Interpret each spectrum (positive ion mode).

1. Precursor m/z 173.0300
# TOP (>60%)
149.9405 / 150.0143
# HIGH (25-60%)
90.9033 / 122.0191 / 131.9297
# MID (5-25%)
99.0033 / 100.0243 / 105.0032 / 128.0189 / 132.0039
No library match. Formula: undetermined. Elutes at 0.2 min.

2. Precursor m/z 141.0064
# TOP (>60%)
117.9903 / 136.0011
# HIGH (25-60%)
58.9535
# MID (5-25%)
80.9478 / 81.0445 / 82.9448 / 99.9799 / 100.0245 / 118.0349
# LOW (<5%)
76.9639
Reads as magnesium adduct ion (MgC4H6N2Cl+). Elutes at 0.3 min.

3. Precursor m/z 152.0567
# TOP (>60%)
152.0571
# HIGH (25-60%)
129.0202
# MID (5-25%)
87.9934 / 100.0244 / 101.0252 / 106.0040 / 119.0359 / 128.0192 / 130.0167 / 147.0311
The ion is C5H6N5O+. Elutes at 0.4 min.

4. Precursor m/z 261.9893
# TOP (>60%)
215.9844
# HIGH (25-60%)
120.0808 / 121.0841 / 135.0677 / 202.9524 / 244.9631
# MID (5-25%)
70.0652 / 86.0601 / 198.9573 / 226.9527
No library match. Formula: undetermined. Precursor loses NH3 to 244.9631, H2O + NH3 to 226.9527, CH2O2 to 215.9844. Elutes at 0.5 min.

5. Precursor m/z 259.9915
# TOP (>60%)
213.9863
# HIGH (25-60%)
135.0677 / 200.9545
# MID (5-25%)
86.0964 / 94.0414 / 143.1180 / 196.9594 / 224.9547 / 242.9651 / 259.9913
Likely 3-Bromo-tyrosine, NC(Cc1ccc(O)c(Br)c1)C(=O)O (C9H10BrNO3, [M+H]+). Elutes at 0.5 min.
Peaks: m/z 135.0677 C8H9NO+•; m/z 196.9594 C8H6BrO+; m/z 200.9545 C7H6BrO2+; m/z 213.9863 C8H9BrNO+; m/z 224.9547 C9H6BrO2+; m/z 242.9651 C9H8BrO3+; m/z 259.9913 C9H11BrNO3+ precursor
Chance of each structure for C9H10BrNO3 [M+H]+: 0.74 3-Bromo-tyrosine, NC(Cc1ccc(O)c(Br)c1)C(=O)O; 0.26 other

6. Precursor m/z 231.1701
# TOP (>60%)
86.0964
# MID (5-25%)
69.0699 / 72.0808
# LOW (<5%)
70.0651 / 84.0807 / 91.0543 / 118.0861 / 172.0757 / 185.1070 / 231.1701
Tentatively H-Ile-Val-OH, CCC(C)C(N)C(=O)NC(C(=O)O)C(C)C or a related isomer (C11H22N2O3, [M+H]+). Likely class: Carboxylic acids and derivatives. Elutes at 0.6 min.
Peaks: m/z 69.0699 C5H9+; m/z 72.0808 C4H10N+; m/z 86.0964 C5H12N+; m/z 231.1701 C11H23N2O3+ precursor
Chance of each structure for C11H22N2O3 [M+H]+: 0.52 H-Ile-Val-OH, CCC(C)C(N)C(=O)NC(C(=O)O)C(C)C; 0.06 Leucylvaline, CC(C)CC(N)C(=O)NC(C(=O)O)C(C)C; 0.42 other

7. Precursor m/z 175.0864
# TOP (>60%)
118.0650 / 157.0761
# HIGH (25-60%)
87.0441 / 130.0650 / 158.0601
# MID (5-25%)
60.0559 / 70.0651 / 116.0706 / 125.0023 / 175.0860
Tentatively 2-amino-1-(1H-indol-3-yl)ethanone, NCC(=O)c1c[nH]c2ccccc12 (C10H10N2O, [M+H]+). Elutes at 0.6 min.
Peaks: m/z 70.0651 C4H8N+; m/z 118.0650 C8H8N+; m/z 130.0650 C9H8N+; m/z 157.0761 C10H9N2+; m/z 158.0601 C10H8NO+; m/z 175.0860 C10H11N2O+ precursor
Chance of each structure for C10H10N2O [M+H]+: 0.66 2-amino-1-(1H-indol-3-yl)ethanone, NCC(=O)c1c[nH]c2ccccc12; 0.34 other

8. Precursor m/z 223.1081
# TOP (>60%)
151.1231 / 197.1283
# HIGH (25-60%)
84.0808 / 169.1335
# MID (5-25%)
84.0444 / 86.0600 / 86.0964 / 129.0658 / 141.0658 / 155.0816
Ion formula probably C11H15N2O3+. Another ion of the same compound would help confirm this. Elutes at 0.7 min.
Peaks: m/z 84.0444 C4H6NO+; m/z 84.0808 C5H10N+; m/z 86.0600 C4H8NO+; m/z 86.0964 C5H12N+; m/z 129.0658 C5H9N2O2+; m/z 141.0658 C6H9N2O2+; m/z 151.1231 C9H15N2+; m/z 155.0816 C7H11N2O2+

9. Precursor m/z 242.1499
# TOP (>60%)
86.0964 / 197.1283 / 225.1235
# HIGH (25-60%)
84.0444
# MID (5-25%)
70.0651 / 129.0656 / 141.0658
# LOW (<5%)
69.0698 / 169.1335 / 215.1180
Tentatively CC(C)CC1NC(=O)C(CCC(N)=O)NC1=O or a related isomer (C11H19N3O3, [M+H]+). Likely class: Carboxylic acids and derivatives. Elutes at 0.7 min.
Peaks: m/z 70.0651 C4H8N+; m/z 84.0444 C4H6NO+; m/z 86.0964 C5H12N+; m/z 129.0656 C5H9N2O2+; m/z 141.0658 C6H9N2O2+; m/z 197.1283 C10H17N2O2+; m/z 225.1235 C11H17N2O3+
Chance of each structure for C11H19N3O3 [M+H]+: 0.64 CC(C)CC1NC(=O)C(CCC(N)=O)NC1=O; 0.03 3-(5-butan-2-yl-3,6-dioxopiperazin-2-yl)propanamide, CCC(C)C1NC(=O)C(CCC(N)=O)NC1=O (in silico); 0.33 other

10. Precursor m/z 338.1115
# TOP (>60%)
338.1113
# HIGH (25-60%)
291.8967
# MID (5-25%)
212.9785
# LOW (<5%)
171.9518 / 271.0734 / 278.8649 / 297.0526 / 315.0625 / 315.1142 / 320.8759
The ion is C16H17N3NaO4+. Another ion of the same compound would help confirm this. Elutes at 0.7 min.

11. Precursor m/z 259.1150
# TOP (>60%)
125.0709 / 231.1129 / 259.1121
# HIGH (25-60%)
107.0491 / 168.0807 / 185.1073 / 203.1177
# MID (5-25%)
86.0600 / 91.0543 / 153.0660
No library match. Formula: undetermined. Fragments with one fitting formula: 153.0660 C7H9N2O2+, 125.0709 C6H9N2O+, 107.0491 C7H7O+, 91.0543 C7H7+, 86.0600 C4H8NO+. Commonly read as 91.0543 (benzyl or tropylium), though other structures fit. Elutes at 0.7 min.

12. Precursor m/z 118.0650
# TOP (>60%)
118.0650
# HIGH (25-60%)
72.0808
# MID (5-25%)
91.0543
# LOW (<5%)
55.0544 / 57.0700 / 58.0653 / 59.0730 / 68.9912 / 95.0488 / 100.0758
Ion formula probably C8H8N+. Possibly formed in the source. Elutes at 0.8 min.

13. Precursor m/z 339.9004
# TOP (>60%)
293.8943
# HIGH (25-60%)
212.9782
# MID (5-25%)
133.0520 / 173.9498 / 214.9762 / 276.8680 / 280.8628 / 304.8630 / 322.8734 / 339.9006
Likely inorganic or metal-containing ion. Elutes at 0.8 min.

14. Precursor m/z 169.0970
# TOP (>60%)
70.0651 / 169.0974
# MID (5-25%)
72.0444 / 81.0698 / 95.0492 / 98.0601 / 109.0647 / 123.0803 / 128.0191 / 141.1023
Tentatively Cyclo(-Ala-Pro), CC1N=C(O)C2CCCN2C1=O (C8H12N2O2, [M+H]+). Elutes at 0.8 min.
Peaks: m/z 70.0651 C4H8N+; m/z 72.0444 C3H6NO+; m/z 81.0698 C6H9+; m/z 95.0492 C6H7O+; m/z 98.0601 C5H8NO+; m/z 109.0647 C7H9O+; m/z 141.1023 C7H13N2O+; m/z 169.0974 C8H13N2O2+ precursor
Chance of each structure for C8H12N2O2 [M+H]+: 0.60 Cyclo(-Ala-Pro), CC1N=C(O)C2CCCN2C1=O; 0.40 other

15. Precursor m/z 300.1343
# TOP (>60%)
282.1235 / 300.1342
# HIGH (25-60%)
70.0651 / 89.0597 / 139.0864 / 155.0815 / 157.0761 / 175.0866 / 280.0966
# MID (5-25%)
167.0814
Tentatively O=C1C2CC3(O)c4ccccc4NC3N2C(=O)C2CCCN12 or a related isomer (C16H17N3O3, [M+H]+). Elutes at 1.4 min.
Peaks: m/z 70.0651 C4H8N+; m/z 139.0864 C7H11N2O+; m/z 155.0815 C7H11N2O2+; m/z 157.0761 C10H9N2+; m/z 167.0814 C8H11N2O2+; m/z 175.0866 C10H11N2O+; m/z 282.1235 C16H16N3O2+; m/z 300.1342 C16H18N3O3+ precursor
Chance of each structure for C16H17N3O3 [M+H]+: 0.51 O=C1C2CC3(O)c4ccccc4NC3N2C(=O)C2CCCN12; 0.49 other

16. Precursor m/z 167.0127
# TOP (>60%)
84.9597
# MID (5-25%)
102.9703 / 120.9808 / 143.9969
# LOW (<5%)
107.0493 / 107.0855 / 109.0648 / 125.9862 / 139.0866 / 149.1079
Likely inorganic or metal-containing ion. Elutes at 1.4 min.

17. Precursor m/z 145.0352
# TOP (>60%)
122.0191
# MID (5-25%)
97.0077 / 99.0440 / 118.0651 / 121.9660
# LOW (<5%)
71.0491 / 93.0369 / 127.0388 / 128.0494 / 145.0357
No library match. Formula: undetermined. Fragments with one fitting formula: 99.0440 C5H7O2+. Elutes at 1.9 min.

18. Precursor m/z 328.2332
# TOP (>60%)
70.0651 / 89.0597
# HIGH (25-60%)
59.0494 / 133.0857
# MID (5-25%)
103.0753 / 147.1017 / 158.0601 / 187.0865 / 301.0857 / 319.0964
Ion formula probably C14H34NO7+. Elutes at 2.2 min.
Peaks: m/z 59.0494 C3H7O+; m/z 89.0597 C4H9O2+; m/z 103.0753 C5H11O2+; m/z 133.0857 C6H13O3+; m/z 147.1017 C7H15O3+

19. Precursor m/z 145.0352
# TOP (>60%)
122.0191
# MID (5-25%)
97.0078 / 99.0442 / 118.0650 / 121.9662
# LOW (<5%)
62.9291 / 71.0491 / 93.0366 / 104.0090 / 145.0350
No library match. Formula: undetermined. Fragments with one fitting formula: 99.0442 C5H7O2+. Elutes at 2.5 min.

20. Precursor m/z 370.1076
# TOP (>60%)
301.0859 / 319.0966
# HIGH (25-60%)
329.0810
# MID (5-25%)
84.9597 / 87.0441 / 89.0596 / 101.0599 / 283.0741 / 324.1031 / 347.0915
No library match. Formula candidates: C15H20N3O6S+, score 0.17. Fragments with one fitting formula: 101.0599 C5H9O2+, 89.0596 C4H9O2+, 87.0441 C4H7O2+. Elutes at 2.6 min.

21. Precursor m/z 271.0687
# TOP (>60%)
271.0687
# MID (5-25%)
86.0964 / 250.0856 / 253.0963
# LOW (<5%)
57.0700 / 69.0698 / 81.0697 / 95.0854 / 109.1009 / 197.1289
The ion is C12H12N2NaO4+. Another ion of the same compound would help confirm this. Elutes at 2.6 min.

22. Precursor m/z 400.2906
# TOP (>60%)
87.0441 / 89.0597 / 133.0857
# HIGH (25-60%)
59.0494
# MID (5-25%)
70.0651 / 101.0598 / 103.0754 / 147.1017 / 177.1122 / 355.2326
Ion formula probably C18H42NO8+. Elutes at 2.7 min.
Peaks: m/z 59.0494 C3H7O+; m/z 87.0441 C4H7O2+; m/z 89.0597 C4H9O2+; m/z 101.0598 C5H9O2+; m/z 103.0754 C5H11O2+; m/z 133.0857 C6H13O3+; m/z 147.1017 C7H15O3+; m/z 177.1122 C8H17O4+; m/z 355.2326 C16H35O8+

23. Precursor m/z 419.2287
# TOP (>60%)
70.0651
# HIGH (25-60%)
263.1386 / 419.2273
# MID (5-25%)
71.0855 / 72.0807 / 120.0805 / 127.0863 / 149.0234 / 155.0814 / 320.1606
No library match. Formula candidates: C21H31N4O5+, score 0.43. Fragments with one fitting formula: 155.0814 C7H11N2O2+, 127.0863 C6H11N2O+, 120.0805 C8H10N+, 72.0807 C4H10N+, 71.0855 C5H11+, 70.0651 C4H8N+. Commonly read as 70.0651 (proline immonium), though other structures fit. Elutes at 2.7 min.

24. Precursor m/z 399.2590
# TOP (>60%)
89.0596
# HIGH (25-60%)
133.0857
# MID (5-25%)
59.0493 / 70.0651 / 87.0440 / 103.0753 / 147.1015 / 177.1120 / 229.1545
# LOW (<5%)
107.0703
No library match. Formula: undetermined. Fragments with one fitting formula: 147.1015 C7H15O3+, 133.0857 C6H13O3+, 103.0753 C5H11O2+, 89.0596 C4H9O2+, 87.0440 C4H7O2+, 70.0651 C4H8N+, 59.0493 C3H7O+. Commonly read as 133.0857 (polyethylene glycol unit), 89.0596 (polyethylene glycol unit), though other structures fit. Elutes at 2.7 min.

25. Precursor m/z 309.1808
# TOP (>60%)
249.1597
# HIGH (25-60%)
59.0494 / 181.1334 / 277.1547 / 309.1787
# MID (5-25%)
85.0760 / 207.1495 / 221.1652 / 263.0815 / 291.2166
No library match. Formula candidates: C16H25N2O4+, score 0.51. The first would be C16H24N2O4 as [M+H]+. Under C16H25N2O4+: assigned ions: 277.1547 C15H21N2O3+, 249.1597 C14H21N2O2+, 221.1652 C13H21N2O+, 207.1495 C12H19N2O+, 181.1334 C10H17N2O+, 85.0760 C4H9N2+, 59.0494 C3H7O+. Precursor loses CH4O to 277.1547, C2H4O2 to 249.1597. Elutes at 2.9 min.

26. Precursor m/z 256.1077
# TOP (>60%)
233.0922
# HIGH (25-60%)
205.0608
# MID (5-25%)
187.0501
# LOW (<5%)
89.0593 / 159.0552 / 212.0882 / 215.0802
The ion is C14H14N3O2+. Another ion of the same compound would help confirm this. Much of the strong signal is not assigned to this ion. Elutes at 2.9 min.

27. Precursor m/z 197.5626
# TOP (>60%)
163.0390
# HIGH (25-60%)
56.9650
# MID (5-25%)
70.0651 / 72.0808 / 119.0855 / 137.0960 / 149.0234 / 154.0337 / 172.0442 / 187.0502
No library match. Formula: undetermined. Elutes at 2.9 min.

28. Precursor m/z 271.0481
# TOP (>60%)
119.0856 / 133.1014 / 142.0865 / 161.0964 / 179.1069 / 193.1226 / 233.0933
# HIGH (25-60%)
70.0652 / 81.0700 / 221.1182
The ion is C12H12KN2O3+. Another ion of the same compound would help confirm this. Elutes at 2.9 min.

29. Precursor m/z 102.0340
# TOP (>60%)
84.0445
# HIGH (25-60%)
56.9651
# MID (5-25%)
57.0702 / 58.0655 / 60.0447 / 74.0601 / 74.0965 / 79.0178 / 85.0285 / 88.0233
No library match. Formula: undetermined. Elutes at 3.0 min.

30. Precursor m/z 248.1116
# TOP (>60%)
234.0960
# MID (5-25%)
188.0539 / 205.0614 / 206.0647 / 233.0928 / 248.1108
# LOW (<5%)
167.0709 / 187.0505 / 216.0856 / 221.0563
Ion formula probably C13H15N2O3+. The selected precursor is its M+1 isotope peak. Elutes at 3.0 min.

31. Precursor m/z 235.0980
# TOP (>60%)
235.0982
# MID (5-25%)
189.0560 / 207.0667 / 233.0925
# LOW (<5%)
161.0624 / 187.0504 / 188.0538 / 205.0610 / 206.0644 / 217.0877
Ion formula probably C12H13N2O3+. The selected precursor is its M+2 isotope peak. Elutes at 3.0 min.

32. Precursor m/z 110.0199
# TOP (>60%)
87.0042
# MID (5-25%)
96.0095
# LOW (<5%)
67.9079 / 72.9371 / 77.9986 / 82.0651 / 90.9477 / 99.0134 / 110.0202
Reads as magnesium adduct ion (MgC2H4N3O+). Elutes at 3.0 min.

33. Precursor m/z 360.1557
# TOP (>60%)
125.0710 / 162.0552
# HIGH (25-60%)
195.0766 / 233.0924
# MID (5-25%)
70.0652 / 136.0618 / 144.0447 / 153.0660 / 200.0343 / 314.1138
Ion formula probably C18H22N3O5+. Elutes at 3.0 min.
Peaks: m/z 70.0652 C4H8N+; m/z 125.0710 C6H9N2O+; m/z 144.0447 C9H6NO+; m/z 153.0660 C7H9N2O2+; m/z 162.0552 C9H8NO2+; m/z 195.0766 C9H11N2O3+; m/z 200.0343 C11H6NO3+; m/z 233.0924 C12H13N2O3+; m/z 314.1138 C16H16N3O4+

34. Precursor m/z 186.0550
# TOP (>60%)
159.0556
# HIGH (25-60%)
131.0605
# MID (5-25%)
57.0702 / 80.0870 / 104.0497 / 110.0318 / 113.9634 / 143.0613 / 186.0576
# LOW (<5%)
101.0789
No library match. Formula: undetermined. Fragments with one fitting formula: 104.0497 C7H6N+. Elutes at 3.0 min.

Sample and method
Source given for the study: community of bacterial strains
MS platform: Q Exactive Plus
Sample: medium: marine broth; setting: sponge outer cup; method: Q Exactive Plus, C18, positive mode; material: bacterial culture ethyl acetate extract; extract: ethyl acetate
Dataset: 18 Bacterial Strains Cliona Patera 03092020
